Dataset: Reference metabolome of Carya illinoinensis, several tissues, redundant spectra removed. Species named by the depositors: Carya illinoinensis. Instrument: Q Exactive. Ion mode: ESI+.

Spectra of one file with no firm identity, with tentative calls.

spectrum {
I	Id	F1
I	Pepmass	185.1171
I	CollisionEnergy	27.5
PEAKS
71.0499/47 = C4H7O+
81.0705/45 = C6H9+
93.0703/19 = C7H9+ (loss of C3H8O3)
95.0860/15 = C7H11+ (loss of C3H6O3)
121.1013/100 = C9H13+ (loss of CH2O2 + H2O)
123.1169/23 = C9H15+ (loss of CH2O3)
125.0596/16 = C7H9O2+ (loss of C3H8O)
139.1117/34 = C9H15O+ (loss of CH2O2)
145.0284/19
167.1067/15 = C10H15O2+ (loss of H2O)
}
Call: Likely formula C10H16O3 ([M+H]+, ion C10H17O3+). Confidence 0.90.

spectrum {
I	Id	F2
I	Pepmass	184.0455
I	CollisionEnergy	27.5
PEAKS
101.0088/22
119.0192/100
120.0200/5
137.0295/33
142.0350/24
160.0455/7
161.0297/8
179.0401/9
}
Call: Probably not a sample metabolite as such: magnesium adduct ion, MgC6H10NO4+. Confidence 0.63.

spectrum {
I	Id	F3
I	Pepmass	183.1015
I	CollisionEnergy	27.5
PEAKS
59.0500/77 = C3H7O+
67.0550/47 = C5H7+
69.0343/32 = C4H5O+
95.0496/91 = C6H7O+ (loss of C4H8O2)
95.0860/67 = C7H11+ (loss of C3H4O3)
109.1015/50 = C8H13+ (loss of C2H2O3)
119.0858/32 = C9H11+ (loss of CH2O2 + H2O)
123.0443/49 = C7H7O2+ (loss of C3H8O)
123.0806/100 = C8H11O+ (loss of C2H4O2)
137.0961/45 = C9H13O+ (loss of CH2O2)
}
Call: Likely formula C10H14O3 ([M+H]+, ion C10H15O3+). Confidence 0.76.

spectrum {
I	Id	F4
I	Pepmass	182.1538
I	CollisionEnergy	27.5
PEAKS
58.0296/33 = C2H4NO+
67.0550/22 = C5H7+
69.0706/65 = C5H9+
81.0705/20 = C6H9+
107.0858/19 = C8H11+ (loss of C3H9NO)
109.1015/47 = C8H13+ (loss of C3H7NO)
133.1012/29 = C10H13+ (loss of CH7NO)
135.1169/19 = C10H15+ (loss of CH5NO)
138.1277/22 = C9H16N+ (loss of C2H4O)
182.1539/100 = precursor
}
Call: Likely formula C11H19NO ([M+H]+, ion C11H20NO+). Confidence 0.84.

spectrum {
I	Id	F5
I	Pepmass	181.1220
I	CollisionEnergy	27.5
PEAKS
91.0548/43 = C7H7+ (loss of C4H10O2)
93.0704/23 = C7H9+ (loss of C4H8O2)
119.0494/29 = C8H7O+ (loss of C3H10O)
121.0650/25 = C8H9O+ (loss of C3H8O)
121.1014/19 = C9H13+ (loss of C2H4O2)
135.0441/17
137.0597/100 = C8H9O2+ (loss of C3H8)
151.0754/19 = C9H11O2+ (loss of C2H6)
163.0390/32
181.1222/18 = precursor
}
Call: Likely formula C11H16O2 ([M+H]+, ion C11H17O2+). Confidence 0.85.
Chance of each structure for C11H16O2 [M+H]+: Dihydroactinidiolide, CC1(C)CCCC2(C)OC(=O)C=C12: 0.15; none of these: 0.85

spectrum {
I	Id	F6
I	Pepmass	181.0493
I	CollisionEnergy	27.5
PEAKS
95.0496/8 = C6H7O+ (loss of C3H2O3)
98.9757/13
111.0442/3 = C6H7O2+ (loss of C3H2O2)
116.9861/14
125.0597/4 = C7H9O2+ (loss of C2O2)
134.9964/11
138.0310/14 = C7H6O3+•
151.0390/3 = C8H7O3+ (loss of CH2O)
166.0260/6 = C8H6O4+•
181.0493/100 = precursor
}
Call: The ion is C9H9O4+. Confidence 1.00.

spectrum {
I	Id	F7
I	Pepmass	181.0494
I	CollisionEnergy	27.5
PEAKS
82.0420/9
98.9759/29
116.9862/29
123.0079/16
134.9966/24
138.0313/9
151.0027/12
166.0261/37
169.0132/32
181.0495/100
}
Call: The ion is C9H9O4+.

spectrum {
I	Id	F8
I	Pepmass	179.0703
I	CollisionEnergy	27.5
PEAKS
91.0548/49 = C7H7+ (loss of C3H4O3)
105.0702/5 = C8H9+ (loss of C2H2O3)
119.0494/88 = C8H7O+ (loss of C2H4O2)
123.0442/6 = C7H7O2+ (loss of C3H4O)
133.0649/5 = C9H9O+ (loss of CH2O2)
137.0597/11 = C8H9O2+ (loss of C2H2O)
147.0440/100 = C9H7O2+ (loss of CH4O)
151.0753/6 = C9H11O2+ (loss of CO)
161.0597/6 = C10H9O2+ (loss of H2O)
179.0702/30 = precursor
}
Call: [M+H]+ of C10H10O3; best candidate, uncertain: Methyl 4-hydroxycinnamate, COC(=O)C=Cc1ccc(O)cc1. Confidence 0.66.
Chance of each structure for C10H10O3 [M+H]+: Methyl 4-hydroxycinnamate, COC(=O)C=Cc1ccc(O)cc1: 0.66; none of these: 0.34
